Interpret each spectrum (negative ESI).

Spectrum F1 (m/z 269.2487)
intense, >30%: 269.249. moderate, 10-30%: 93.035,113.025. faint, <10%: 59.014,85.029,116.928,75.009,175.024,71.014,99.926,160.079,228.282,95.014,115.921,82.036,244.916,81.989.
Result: Not annotated. The spectrum may be mixed. RT 4.3 min. CE 40.

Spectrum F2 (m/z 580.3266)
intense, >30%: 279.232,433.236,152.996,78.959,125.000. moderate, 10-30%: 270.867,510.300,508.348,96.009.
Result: Candidate ion formulas, none certain: C27H51NO10P- (score 0.89, explains 83%). Assuming C27H51NO10P-: peaks explained: 433.236 C21H38O7P-, 279.232 C18H31O2-, 152.996 C3H6O5P-, 125.000 C2H6O4P-, 96.009 C4H2NO2-, 78.959 O3P-. RT 4.3 min. CE 40.

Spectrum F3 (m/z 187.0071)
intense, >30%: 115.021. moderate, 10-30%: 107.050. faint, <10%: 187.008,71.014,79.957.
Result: Unassigned. The spectrum may be mixed. RT 4.3 min. CE 40.

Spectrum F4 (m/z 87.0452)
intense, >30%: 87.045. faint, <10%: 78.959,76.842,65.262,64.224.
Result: Ion formula C4H7O2-; adduct and structure open. A better scan would help confirm this. The spectrum may be mixed. RT 4.3 min. CE 40.

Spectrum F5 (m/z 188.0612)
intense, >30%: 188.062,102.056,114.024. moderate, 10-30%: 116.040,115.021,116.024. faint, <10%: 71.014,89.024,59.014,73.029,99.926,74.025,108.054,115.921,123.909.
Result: No annotation. The spectrum may be mixed. RT 4.3 min. CE 40.

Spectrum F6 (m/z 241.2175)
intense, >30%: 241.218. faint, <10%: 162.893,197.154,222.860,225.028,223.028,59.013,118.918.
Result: Likely formula C15H30O2 ([M-H]-, ion C15H29O2-). RT 4.3 min. CE 40.

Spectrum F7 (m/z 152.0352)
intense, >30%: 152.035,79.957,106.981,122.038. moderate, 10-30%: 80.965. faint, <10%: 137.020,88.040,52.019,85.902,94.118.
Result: Likely formula C7H7NO3 ([M-H]-, ion C7H6NO3-). The spectrum may be mixed. RT 4.3 min. CE 40.

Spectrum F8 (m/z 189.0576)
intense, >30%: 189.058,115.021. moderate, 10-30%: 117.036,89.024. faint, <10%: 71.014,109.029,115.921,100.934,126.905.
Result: Unassigned. RT 4.4 min. CE 40.

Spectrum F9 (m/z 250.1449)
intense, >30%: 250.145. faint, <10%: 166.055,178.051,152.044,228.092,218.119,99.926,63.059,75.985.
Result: Ion formula C14H20NO3-; adduct and structure open. A better scan would help confirm this. RT 4.4 min. CE 40.

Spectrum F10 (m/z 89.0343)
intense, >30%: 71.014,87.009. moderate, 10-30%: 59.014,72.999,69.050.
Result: Unknown. The spectrum may be mixed. RT 4.4 min. CE 40.

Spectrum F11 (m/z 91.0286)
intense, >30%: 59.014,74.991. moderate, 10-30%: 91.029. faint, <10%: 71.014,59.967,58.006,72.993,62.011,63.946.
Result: Not annotated. The spectrum may be mixed. RT 4.4 min. CE 40.

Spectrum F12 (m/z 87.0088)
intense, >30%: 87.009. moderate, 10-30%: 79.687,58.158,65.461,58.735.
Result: Ion formula C3H3O3-; adduct and structure open. May be an in-source fragment. RT 4.4 min. CE 40.

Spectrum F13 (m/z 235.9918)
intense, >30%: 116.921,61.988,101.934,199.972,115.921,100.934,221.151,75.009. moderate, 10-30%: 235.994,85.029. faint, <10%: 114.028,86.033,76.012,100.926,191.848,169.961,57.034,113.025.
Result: Reads as inorganic or metal-containing ion. Confidence 0.80. The spectrum may be mixed. RT 4.4 min. CE 40.

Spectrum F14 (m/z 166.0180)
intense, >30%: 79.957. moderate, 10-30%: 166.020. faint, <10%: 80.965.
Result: Tentatively N-Acetyltaurine, CC(=O)NCCS(=O)(=O)O (C4H9NO4S, [M-H]-). Likely class: Organic sulfonic acids and derivatives. Confidence 0.66. The spectrum may be mixed. RT 4.4 min. CE 40.
Annotated peaks: 80.965: HO3S-; 166.020: precursor
Structure candidates for C4H9NO4S [M-H]-, most likely first: N-Acetyltaurine, CC(=O)NCCS(=O)(=O)O (66%); 2-(2-oxoethylamino)ethanesulfonic acid, O=CCNCCS(=O)(=O)O (3%); something else (31%)

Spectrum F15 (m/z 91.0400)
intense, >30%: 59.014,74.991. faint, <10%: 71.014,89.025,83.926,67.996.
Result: Tentatively Glycerol, OCC(O)CO (C3H8O3, [M-H]-). A better scan would help confirm this. Confidence 0.58. RT 4.5 min. CE 40.
Annotated peaks: 59.014: C2H3O2-
Structure candidates for C3H8O3 [M-H]-, most likely first: Glycerol, OCC(O)CO (58%); something else (42%)

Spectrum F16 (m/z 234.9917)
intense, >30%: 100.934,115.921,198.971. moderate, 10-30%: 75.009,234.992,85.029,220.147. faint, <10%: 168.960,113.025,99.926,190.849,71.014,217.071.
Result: Reads as metal adduct ion. Confidence 0.56. RT 4.5 min. CE 40.

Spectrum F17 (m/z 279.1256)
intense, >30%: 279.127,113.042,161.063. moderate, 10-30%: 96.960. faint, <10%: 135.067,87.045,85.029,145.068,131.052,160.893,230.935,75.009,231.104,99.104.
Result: Not annotated. The spectrum may be mixed. RT 4.5 min. CE 40.

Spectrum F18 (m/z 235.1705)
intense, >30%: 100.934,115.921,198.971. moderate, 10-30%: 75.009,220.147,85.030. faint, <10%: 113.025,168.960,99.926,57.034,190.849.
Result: Likely formula C15H24O2 ([M-H]-, ion C15H23O2-). Much of the strong signal is not assigned to this ion. The spectrum may be mixed. RT 4.5 min. CE 40.

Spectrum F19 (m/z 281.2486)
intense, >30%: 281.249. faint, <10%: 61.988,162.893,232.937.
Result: Best ion formula, uncertain: C18H33O2-. RT 4.5 min. CE 40.

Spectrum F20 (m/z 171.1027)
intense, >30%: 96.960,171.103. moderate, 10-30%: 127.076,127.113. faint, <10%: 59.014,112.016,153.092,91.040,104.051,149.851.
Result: Best ion formula, uncertain: C9H15O3-. May be an in-source fragment. The spectrum may be mixed. RT 4.5 min. CE 40.

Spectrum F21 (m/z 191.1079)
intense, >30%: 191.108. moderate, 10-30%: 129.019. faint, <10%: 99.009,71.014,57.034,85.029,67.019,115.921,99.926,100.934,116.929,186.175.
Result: Likely formula C12H16O2 ([M-H]-, ion C12H15O2-). The spectrum may be mixed. RT 4.5 min. CE 40.

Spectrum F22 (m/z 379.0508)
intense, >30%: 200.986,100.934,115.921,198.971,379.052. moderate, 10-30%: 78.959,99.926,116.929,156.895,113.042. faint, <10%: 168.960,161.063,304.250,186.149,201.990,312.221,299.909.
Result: Reads as inorganic or metal-containing ion. Confidence 0.80. RT 4.5 min. CE 40.

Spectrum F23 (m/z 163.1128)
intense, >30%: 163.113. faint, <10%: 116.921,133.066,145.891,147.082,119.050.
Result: Likely formula C11H16O ([M-H]-, ion C11H15O-). RT 4.5 min. CE 40.

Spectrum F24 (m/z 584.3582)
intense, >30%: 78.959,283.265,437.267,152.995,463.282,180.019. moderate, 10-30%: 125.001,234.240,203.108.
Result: No confident match or formula. RT 4.5 min. CE 40.

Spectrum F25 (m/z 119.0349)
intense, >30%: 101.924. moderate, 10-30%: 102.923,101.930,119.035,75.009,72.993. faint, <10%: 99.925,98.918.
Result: Reads as inorganic or metal-containing ion. Confidence 0.80. The spectrum may be mixed. RT 4.5 min. CE 40.

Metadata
Instrument: Thermo Q Exactive HF-X Orbitrap
Sample: method: negative ion data-dependent MS/MS; run type: pooled QC; material: Blood (serum); chromatography: HILIC; SeQuant ZIC- pHILIC (150 x 2.1mm,5um)
Data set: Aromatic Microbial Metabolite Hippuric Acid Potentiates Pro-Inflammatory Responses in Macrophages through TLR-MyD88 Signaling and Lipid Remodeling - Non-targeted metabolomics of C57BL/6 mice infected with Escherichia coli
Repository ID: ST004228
